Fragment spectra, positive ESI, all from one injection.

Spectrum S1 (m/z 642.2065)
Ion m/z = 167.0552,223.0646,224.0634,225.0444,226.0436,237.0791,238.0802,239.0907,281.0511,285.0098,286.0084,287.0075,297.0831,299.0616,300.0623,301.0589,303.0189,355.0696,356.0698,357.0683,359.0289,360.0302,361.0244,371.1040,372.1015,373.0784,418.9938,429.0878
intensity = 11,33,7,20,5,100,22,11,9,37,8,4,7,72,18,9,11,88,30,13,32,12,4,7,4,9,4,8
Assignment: Reads as siloxane background ion. It comes off at 8.9 min.

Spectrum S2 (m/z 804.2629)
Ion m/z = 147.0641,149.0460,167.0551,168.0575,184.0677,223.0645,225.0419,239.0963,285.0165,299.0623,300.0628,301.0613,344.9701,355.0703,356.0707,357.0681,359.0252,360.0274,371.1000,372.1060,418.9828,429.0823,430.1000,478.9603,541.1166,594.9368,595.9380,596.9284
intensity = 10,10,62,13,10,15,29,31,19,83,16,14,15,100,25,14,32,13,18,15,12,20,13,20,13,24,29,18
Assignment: Reads as siloxane background ion. It comes off at 9.0 min.

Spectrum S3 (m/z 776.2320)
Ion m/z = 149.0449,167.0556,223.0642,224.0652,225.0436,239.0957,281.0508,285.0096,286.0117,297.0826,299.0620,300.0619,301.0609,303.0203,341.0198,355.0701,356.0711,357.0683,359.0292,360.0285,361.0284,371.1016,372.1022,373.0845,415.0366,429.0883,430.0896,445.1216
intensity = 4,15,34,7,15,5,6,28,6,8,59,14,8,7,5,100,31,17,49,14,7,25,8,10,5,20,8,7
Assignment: Reads as siloxane background ion. It comes off at 9.1 min.

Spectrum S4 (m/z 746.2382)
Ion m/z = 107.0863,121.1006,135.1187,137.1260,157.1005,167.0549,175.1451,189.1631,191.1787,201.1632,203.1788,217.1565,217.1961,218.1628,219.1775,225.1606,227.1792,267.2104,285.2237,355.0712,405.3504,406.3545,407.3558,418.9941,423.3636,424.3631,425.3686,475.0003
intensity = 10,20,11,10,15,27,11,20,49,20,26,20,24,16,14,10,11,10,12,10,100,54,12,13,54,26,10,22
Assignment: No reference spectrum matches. Formula: undetermined. By mass alone: 157.1005 C12H13+, 121.1006 C9H13+. It comes off at 9.0 min.

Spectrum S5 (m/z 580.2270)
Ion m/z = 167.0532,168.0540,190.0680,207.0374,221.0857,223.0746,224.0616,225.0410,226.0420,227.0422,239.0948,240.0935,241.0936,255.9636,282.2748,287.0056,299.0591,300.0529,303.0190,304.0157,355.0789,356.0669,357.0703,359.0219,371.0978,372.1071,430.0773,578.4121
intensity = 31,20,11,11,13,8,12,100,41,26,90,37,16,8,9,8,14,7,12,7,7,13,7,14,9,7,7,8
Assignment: Reads as siloxane background ion. It comes off at 8.9 min.

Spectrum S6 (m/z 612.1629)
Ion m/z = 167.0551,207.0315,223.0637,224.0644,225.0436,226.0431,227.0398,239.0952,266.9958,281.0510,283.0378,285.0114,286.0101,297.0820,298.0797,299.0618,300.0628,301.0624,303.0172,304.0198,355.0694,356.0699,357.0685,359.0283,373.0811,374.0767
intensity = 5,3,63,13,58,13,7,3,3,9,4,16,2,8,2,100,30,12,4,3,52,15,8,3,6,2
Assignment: Reads as siloxane background ion. It comes off at 8.9 min.

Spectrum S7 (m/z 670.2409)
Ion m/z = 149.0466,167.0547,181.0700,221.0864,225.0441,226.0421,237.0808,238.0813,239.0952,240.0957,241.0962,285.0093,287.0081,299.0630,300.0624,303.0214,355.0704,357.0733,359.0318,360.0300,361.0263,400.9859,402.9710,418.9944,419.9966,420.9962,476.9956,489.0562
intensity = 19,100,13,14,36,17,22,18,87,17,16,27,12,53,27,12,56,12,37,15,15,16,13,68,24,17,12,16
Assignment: Reads as siloxane background ion. It comes off at 8.9 min.

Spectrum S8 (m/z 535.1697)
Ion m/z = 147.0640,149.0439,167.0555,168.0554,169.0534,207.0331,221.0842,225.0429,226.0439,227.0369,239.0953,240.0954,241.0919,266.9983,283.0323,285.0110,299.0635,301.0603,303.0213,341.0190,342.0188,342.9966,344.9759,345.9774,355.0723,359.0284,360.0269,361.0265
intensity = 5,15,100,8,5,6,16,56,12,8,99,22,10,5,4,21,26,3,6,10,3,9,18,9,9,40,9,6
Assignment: Reads as siloxane background ion. It comes off at 9.0 min.

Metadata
Mass spectrometer: maXis
Run type: blank
Method: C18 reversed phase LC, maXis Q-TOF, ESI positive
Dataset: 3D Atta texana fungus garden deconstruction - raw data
